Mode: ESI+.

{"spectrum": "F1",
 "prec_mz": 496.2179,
 "peakList": {"85.0290": [41, "C4H5O2+"],"106.0655": [42, "C7H8N+"],"218.1178": [99, "C13H16NO2+"],"236.1280": [1000, "C13H18NO3+"],"316.1546": [42, "C18H22NO4+"],"334.1647": [251, "C18H24NO5+"]}}
ID: Tentative composition C24H34NO10+. Energy setting: 27.5.

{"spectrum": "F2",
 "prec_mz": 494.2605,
 "peakList": {"55.0551": [85, "C4H7+"],"67.0551": [71, "C5H7+"],"69.0344": [93, "C4H5O+"],"69.0707": [49, "C5H9+"],"81.0342": [84, "C5H5O+"],"81.0706": [71, "C6H9+"],"83.0499": [45, "C5H7O+"],"83.0862": [52, "C6H11+"],"85.0290": [232, "C4H5O2+"],"85.0654": [78, "C5H9O+"],"87.0083": [101, "C3H3O3+"],"93.0705": [116, "C7H9+"],"95.0498": [87, "C6H7O+"],"95.0861": [170, "C7H11+"],"97.0291": [84, "C5H5O2+"],"99.0446": [71, "C5H7O2+"],"99.0810": [633, "C6H11O+"],"105.0186": [74, "C3H5O4+"],"105.0706": [43, "C8H9+"],"107.0861": [100, "C8H11+"],"109.0287": [97, "C6H5O2+"],"109.1015": [234, "C8H13+"],"119.0859": [60, "C9H11+"],"121.1013": [65, "C9H13+"],"123.1173": [44, "C9H15+"],"125.0963": [45, "C8H13O+"],"127.0392": [159, "C6H7O3+"],"133.1014": [125, "C10H13+"],"135.1170": [163, "C10H15+"],"137.0962": [99, "C9H13O+"],"145.0496": [64, "C6H9O4+"],"155.1067": [133, "C9H15O2+"],"175.1483": [95, "C13H19+"],"193.1588": [406, "C13H21O+"],"211.1693": [1000, "C13H23O2+"],"459.2228": [393, "C22H35O10+ loss of H2O + NH3"]}}
ID: C22H40NO11+; most likely C22H36O11 as [M+NH4]+. No structure assigned. Energy setting: 27.5.

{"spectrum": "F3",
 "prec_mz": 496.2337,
 "peakList": {"105.0704": [41, "C8H9+"],"123.0444": [42, "C7H7O2+"],"150.0675": [114, "C9H10O2+•"],"165.0911": [145, "C10H13O2+"],"167.0704": [1000, "C9H11O3+"],"179.1068": [44, "C11H15O2+"],"181.0863": 34,"193.0859": [57, "C11H13O3+"],"269.1172": 33,"280.1092": 31,"281.1182": [45, "C18H17O3+"],"283.1309": 41,"292.1900": 39,"295.1327": [156, "C19H19O3+"],"307.1340": [48, "C20H19O3+"],"317.1748": [125, "C19H25O4+"],"325.1446": [54, "C20H21O4+"],"461.1972": [75, "C28H29O6+ loss of H2O + NH3"]}}
ID: Tentative composition C28H34NO7+. Energy setting: 27.5.

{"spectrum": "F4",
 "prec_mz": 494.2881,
 "peakList": {"55.0552": [73, "C4H7+"],"57.0344": [183, "C3H5O+"],"67.0551": [169, "C5H7+"],"69.0707": [102, "C5H9+"],"72.0816": [178, "C4H10N+"],"75.0448": [114, "C3H7O2+"],"79.0551": [53, "C6H7+"],"81.0705": [178, "C6H9+"],"83.0863": [47, "C6H11+"],"93.0707": [96, "C7H9+"],"95.0862": [132, "C7H11+"],"98.9847": 38,"103.0396": 34,"107.0861": [48, "C8H11+"],"109.1017": [57, "C8H13+"],"120.0812": [376, "C8H10N+"],"121.0846": 125,"121.1019": [53, "C9H13+"],"219.1487": 46,"247.1439": 35,"248.1484": [44, "C11H22NO5+"],"353.2685": [1000, "C21H37O4+"],"354.2716": 31}}
ID: Probably PE 18:1, C23H44NO8P, as [M+H]+. Energy setting: 27.5.

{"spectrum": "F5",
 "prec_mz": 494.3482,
 "peakList": {"57.0709": [51, "C4H9+"],"70.0659": [168, "C4H8N+"],"71.0864": [22, "C5H11+"],"88.0763": [199, "C4H10NO+"],"102.0917": [138, "C5H12NO+"],"149.0235": [468, "C8H5O3+"],"193.0497": [456, "C10H9O4+"],"237.0759": [543, "C12H13O5+"],"284.2950": [408, "C18H38NO+"],"285.2982": 18,"494.3477": [1000, "C28H48NO6+ precursor"]}}
ID: Tentative composition C28H48NO6+. Energy setting: 27.5.

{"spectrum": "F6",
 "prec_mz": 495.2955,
 "peakList": {"55.0551": [218, "C4H7+"],"57.0344": [134, "C3H5O+"],"67.0551": [355, "C5H7+"],"69.0707": [76, "C5H9+"],"71.0499": [83, "C4H7O+"],"79.0549": [355, "C6H7+"],"81.0342": [881, "C5H5O+"],"81.0706": [357, "C6H9+"],"83.0498": [179, "C5H7O+"],"83.0862": [321, "C6H11+"],"85.0291": [467, "C4H5O2+"],"91.0548": [464, "C7H7+"],"93.0704": [241, "C7H9+"],"95.0497": [374, "C6H7O+"],"95.0861": [133, "C7H11+"],"97.0654": [60, "C6H9O+"],"97.1016": [49, "C7H13+"],"105.0703": [326, "C8H9+"],"107.0497": [83, "C7H7O+"],"107.0859": [89, "C8H11+"],"109.0651": [61, "C7H9O+"],"111.0809": [138, "C7H11O+"],"119.0858": [290, "C9H11+"],"121.1014": [116, "C9H13+"],"129.0701": [157, "C10H9+"],"131.0857": [155, "C10H11+"],"133.1012": [143, "C10H13+"],"147.1168": [196, "C11H15+"],"149.0964": [79, "C10H13O+"],"157.1012": [178, "C12H13+"],"175.1118": [196, "C12H15O+"],"193.1224": [771, "C12H17O2+"],"211.1329": [1000, "C12H19O3+"],"267.1591": [96, "C15H23O4+"],"477.2844": [53, "C27H41O7+ loss of H2O"],"495.2950": [996, "C27H43O8+ precursor"]}}
ID: Tentative composition C27H43O8+. Energy setting: 27.5.

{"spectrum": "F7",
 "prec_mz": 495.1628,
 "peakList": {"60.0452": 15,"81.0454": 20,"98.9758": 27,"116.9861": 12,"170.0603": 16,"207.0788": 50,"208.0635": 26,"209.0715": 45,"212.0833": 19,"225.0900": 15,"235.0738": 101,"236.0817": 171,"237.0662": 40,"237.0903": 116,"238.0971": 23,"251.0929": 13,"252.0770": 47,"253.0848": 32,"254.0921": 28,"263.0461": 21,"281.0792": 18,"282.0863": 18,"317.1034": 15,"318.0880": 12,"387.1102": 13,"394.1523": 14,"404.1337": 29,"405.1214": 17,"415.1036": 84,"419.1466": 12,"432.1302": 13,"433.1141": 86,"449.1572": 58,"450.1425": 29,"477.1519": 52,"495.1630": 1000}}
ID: Precursor loses H2O to 477.1519, CH3NO to 450.1425, CH2O2 to 449.1572. Energy setting: 27.5.

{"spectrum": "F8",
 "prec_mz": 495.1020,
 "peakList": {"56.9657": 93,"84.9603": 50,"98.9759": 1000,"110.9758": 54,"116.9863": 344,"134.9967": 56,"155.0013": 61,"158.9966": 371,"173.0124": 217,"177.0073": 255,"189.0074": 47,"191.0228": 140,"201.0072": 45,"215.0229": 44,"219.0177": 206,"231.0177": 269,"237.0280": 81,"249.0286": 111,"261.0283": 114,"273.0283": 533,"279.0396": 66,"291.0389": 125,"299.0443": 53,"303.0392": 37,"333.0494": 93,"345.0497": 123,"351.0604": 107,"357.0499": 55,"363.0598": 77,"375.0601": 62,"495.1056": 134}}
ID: Candidate ion formulas, none certain: C15H29O14P2+ (93% of fragment height). If right, neutral C15H28O14P2, [M+H]+. If C15H29O14P2+: fragments: 375.0601 C11H21O10P2+, 363.0598 C10H21O10P2+, 357.0499 C11H19O9P2+, 351.0604 C9H21O10P2+, 345.0497 C10H19O9P2+, 333.0494 C9H19O9P2+, 299.0443 C9H17O7P2+, 291.0389 C7H17O8P2+, 279.0396 C6H17O8P2+, 273.0283 C7H15O7P2+, 261.0283 C6H15O7P2+, 249.0286 C5H15O7P2+, 237.0280 C4H15O7P2+, 231.0177 C5H13O6P2+, 219.0177 C4H13O6P2+, 215.0229 C5H13O5P2+, 201.0072 C4H11O5P2+, 191.0228 C3H13O5P2+, 189.0074 C3H11O5P2+, 177.0073 C2H11O5P2+, 173.0124 C3H11O4P2+, 158.9966 C2H9O4P2+, 155.0013 C3H9O3P2+, 116.9863 H7O3P2+. Energy setting: 27.5.

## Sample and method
Source given for the study: Stemona japonica
Mass spectrometer: Q Exactive
Data set: Reference metabolome of Stemona japonica, several tissues, redundant spectra removed
